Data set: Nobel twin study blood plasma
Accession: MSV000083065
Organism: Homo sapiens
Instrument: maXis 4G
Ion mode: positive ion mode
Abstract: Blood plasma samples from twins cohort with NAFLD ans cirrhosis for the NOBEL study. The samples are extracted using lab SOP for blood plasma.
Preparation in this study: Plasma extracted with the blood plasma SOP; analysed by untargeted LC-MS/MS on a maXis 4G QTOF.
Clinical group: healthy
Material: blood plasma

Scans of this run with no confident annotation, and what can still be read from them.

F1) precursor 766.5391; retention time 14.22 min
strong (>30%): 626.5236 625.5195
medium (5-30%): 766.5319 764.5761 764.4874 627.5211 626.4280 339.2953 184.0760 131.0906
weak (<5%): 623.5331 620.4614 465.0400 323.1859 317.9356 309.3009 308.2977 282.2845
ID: The ion is C43H77NO8P+.

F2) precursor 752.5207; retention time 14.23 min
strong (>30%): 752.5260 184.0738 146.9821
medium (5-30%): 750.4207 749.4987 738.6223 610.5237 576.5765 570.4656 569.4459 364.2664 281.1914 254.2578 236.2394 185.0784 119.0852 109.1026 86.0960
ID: Ion formula probably C42H75NO8P+. Class: Glycerophospholipids. Confidence 0.74.
Peaks: 752.5260: C42H75NO8P+ (precursor) | 570.4656: C33H65NO4P+ | 364.2664: C25H34NO+ | 281.1914: C20H25O+ | 236.2394: C16H30N+ | 184.0738: C5H15NO4P+ | 119.0852: C9H11+ | 109.1026: C8H13+ | 86.0960: C5H12N+

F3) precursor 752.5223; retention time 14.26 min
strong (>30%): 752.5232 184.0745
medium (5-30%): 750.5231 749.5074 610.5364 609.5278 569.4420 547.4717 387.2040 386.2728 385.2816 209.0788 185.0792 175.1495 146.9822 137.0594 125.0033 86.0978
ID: Likely the lipid PC 34:5 (C42H74NO8P, [M+H]+). Confidence 0.85.
Peaks: 752.5232: C42H75NO8P+ (precursor) | 609.5278: C41H69O3+ | 547.4717: C35H63O4+ | 386.2728: C24H36NO3+ | 184.0745: C5H15NO4P+ | 175.1495: C13H19+ | 137.0594: C8H9O2+ | 86.0978: C5H12N+

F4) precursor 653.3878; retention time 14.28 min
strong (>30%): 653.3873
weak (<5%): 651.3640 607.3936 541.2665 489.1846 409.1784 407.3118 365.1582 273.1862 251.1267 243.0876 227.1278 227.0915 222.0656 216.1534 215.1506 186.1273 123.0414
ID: Reads as siloxane background ion. A better scan would help confirm this. Confidence 0.88.

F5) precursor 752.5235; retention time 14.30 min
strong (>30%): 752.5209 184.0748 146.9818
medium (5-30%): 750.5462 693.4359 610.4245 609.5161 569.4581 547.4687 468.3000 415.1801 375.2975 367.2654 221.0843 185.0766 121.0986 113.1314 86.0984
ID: Likely the lipid PC 34:5 (C42H74NO8P, [M+H]+). Confidence 0.83.
Peaks: 752.5209: C42H75NO8P+ (precursor) | 610.4245: C34H61NO6P+ | 367.2654: C25H35O2+ | 184.0748: C5H15NO4P+

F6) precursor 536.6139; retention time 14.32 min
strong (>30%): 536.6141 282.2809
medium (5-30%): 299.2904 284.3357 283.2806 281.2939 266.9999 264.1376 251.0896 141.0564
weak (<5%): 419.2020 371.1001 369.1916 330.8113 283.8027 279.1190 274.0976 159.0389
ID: Ion formula probably C37H78N+.

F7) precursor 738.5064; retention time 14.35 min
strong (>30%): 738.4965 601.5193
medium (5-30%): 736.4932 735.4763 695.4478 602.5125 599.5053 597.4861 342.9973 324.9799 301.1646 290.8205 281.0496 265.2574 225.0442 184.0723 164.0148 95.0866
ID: Neutral losses: C2H8NO4P to 597.4861. Small ions: 95.0866 C7H11+.

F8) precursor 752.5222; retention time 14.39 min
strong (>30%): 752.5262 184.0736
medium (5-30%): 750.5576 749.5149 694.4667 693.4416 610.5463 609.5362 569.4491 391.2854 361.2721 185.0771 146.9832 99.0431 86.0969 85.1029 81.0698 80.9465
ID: Likely the lipid PC 34:5 (C42H74NO8P, [M+H]+). Confidence 0.84.
Peaks: 752.5262: C42H75NO8P+ (precursor) | 610.5463: C37H72NO5+ | 391.2854: C24H39O4+ | 184.0736: C5H15NO4P+ | 86.0969: C5H12N+ | 81.0698: C6H9+
